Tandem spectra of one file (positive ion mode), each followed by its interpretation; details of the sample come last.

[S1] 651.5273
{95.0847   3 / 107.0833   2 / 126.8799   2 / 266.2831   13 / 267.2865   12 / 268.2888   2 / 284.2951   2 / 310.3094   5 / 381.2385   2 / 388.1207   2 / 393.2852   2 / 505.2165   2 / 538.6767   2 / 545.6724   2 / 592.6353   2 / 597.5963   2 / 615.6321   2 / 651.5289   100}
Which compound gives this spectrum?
Low-mass fragments fit 95.0847 C7H11+. tR 3788 s.

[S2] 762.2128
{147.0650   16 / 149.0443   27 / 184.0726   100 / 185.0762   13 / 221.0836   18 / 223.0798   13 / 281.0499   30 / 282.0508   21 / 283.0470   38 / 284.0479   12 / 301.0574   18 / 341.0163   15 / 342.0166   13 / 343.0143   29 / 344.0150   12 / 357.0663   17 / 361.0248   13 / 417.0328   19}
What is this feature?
Low-mass fragments fit 149.0443 C5H9O5+, 147.0650 C6H11O4+. tR 3814 s.

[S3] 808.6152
{183.9785   2 / 361.2869   17 <C27H37+> / 389.3485   2 / 420.3471   6 <C26H46NO3+> / 448.4188   100 / 667.6742   4 / 749.6091   8 / 764.6704   8 / 765.6708   11 / 790.7094   13}
Annotation?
The ion is C47H87NO7P+. A better scan would help confirm this. Estimated probability 0.97. tR 3830 s.

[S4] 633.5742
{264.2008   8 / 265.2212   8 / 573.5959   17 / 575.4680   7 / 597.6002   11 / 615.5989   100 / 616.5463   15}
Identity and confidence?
Reads as inorganic or metal-containing ion. Estimated probability 0.65. tR 4020 s.

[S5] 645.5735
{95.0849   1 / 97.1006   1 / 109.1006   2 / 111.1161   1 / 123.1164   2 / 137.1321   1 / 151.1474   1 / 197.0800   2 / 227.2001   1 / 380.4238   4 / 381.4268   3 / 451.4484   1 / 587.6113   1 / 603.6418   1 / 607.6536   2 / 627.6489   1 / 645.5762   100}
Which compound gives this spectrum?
Best ion formula, uncertain: C40H78NaO4+. This ion alone may not settle the call. tR 4160 s.

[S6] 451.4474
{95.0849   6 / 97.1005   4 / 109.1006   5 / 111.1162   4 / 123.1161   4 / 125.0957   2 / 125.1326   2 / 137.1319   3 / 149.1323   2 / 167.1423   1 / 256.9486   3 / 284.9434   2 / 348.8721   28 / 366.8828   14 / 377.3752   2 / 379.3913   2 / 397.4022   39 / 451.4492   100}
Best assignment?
Low-mass fragments fit 149.1323 C11H17+, 137.1319 C10H17+, 123.1161 C9H15+, 111.1162 C8H15+, 109.1006 C8H13+, 97.1005 C7H13+, 95.0849 C7H11+. tR 4164 s.

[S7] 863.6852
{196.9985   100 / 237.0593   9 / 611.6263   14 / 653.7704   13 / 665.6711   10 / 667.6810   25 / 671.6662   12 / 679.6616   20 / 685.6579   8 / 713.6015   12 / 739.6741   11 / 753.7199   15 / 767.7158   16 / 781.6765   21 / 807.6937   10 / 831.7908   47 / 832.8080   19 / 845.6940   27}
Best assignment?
Best ion formula, uncertain: C59H91O4+. Much of the strong signal is not assigned to this ion. tR 4166 s.

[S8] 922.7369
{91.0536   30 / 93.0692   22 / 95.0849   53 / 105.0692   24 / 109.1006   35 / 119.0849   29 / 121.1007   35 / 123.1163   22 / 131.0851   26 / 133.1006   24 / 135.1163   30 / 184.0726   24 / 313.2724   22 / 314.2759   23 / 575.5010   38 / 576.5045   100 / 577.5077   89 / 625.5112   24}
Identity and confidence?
Low-mass fragments fit 135.1163 C10H15+, 133.1006 C10H13+, 131.0851 C10H11+, 123.1163 C9H15+, 121.1007 C9H13+, 119.0849 C9H11+, 109.1006 C8H13+, 105.0692 C8H9+, 95.0849 C7H11+, 93.0692 C7H9+, 91.0536 C7H7+. Commonly read as 91.0536 (benzyl or tropylium), though other structures fit. tR 4174 s.

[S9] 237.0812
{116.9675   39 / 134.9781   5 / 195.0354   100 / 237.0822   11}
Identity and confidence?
Reads as calcium adduct ion (CaC8H21O3S+). Estimated probability 0.93. tR 4184 s.

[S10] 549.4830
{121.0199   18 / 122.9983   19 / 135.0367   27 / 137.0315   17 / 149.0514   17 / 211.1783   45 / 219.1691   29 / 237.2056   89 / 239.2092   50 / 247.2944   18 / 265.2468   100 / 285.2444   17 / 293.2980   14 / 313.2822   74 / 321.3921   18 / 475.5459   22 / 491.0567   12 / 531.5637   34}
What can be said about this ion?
The ion is C35H65O4+. A better scan would help confirm this. tR 4186 s.

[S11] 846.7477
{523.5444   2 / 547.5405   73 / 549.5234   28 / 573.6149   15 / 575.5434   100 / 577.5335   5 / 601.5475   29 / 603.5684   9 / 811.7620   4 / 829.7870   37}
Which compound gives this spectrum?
Best ion formula, uncertain: C53H100NO6+. A better scan would help confirm this. tR 4188 s.

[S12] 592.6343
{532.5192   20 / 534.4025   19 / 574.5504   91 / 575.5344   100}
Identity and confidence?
The ion is C40H82NO+. A better scan would help confirm this. tR 4225 s.

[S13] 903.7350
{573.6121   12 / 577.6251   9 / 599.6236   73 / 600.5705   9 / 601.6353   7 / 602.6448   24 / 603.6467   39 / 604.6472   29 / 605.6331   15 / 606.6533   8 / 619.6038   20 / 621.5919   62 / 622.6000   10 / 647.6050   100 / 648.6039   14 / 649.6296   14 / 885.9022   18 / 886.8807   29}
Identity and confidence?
The ion is C57H100NaO6+. A better scan would help confirm this. tR 4238 s.

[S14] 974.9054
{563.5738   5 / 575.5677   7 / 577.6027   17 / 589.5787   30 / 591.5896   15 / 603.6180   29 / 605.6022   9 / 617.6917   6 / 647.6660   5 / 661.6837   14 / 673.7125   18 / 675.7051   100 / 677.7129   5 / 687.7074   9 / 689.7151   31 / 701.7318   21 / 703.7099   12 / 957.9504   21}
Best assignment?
Best ion formula, uncertain: C62H120NO6+. tR 4414 s.

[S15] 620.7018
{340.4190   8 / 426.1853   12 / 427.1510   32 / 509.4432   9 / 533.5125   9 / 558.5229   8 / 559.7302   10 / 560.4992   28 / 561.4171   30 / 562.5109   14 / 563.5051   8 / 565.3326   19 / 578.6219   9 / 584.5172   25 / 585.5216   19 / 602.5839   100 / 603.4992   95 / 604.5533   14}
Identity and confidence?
Reads as inorganic or metal-containing ion. Estimated probability 0.65. tR 4559 s.

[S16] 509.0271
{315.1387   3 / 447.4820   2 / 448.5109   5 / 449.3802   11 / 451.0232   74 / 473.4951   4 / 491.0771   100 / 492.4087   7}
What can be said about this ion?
Reads as inorganic or metal-containing ion. A better scan would help confirm this. Estimated probability 0.78. tR 4587 s.

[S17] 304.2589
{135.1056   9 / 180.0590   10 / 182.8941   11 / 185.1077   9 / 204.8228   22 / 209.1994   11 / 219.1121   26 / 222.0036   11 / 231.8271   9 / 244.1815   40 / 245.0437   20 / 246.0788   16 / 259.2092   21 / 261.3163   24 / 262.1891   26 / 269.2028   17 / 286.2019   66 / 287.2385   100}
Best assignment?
Best ion formula, uncertain: C18H35NNaO+. This ion alone may not settle the call. Much of the strong signal is not assigned to this ion. tR 4730 s.

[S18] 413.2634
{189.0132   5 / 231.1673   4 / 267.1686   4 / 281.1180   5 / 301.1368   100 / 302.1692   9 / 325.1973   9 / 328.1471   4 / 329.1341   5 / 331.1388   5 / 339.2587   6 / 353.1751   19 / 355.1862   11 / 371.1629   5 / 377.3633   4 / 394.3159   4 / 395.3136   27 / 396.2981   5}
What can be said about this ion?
Best ion formula, uncertain: C24H38NaO4+. tR 5075 s.

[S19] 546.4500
{383.2093   6 / 447.4142   19 / 459.3857   6 / 461.2663   16 / 462.1254   6 / 464.0809   7 / 465.0765   14 / 484.3599   6 / 485.4274   5 / 486.4071   20 / 487.3201   13 / 488.2719   12 / 489.3680   8 / 502.1935   8 / 511.4670   7 / 528.4172   51 <C34H56O4+•> / 529.4227   100 <C34H57O4+ (NH3 lost)> / 530.4232   6}
What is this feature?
Best ion formula, uncertain: C34H60NO4+. A better scan would help confirm this. Estimated probability 0.63. tR 5347 s.

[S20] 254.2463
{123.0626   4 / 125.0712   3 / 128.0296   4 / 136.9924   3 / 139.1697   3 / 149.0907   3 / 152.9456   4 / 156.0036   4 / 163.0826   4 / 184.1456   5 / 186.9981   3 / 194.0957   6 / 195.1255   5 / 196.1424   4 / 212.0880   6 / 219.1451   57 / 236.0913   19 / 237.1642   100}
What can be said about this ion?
The ion is C16H32NO+. A better scan would help confirm this. Much of the strong signal is not assigned to this ion. tR 5396 s.

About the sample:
Organism: Homo sapiens
MS platform: LTQ Orbitrap Velos
Sample: method: lipidomics, positive mode; material: Calu-3 2B4 cells; treatment: MERS-CoV delta4b mutant infection; time: 24 hours
Dataset: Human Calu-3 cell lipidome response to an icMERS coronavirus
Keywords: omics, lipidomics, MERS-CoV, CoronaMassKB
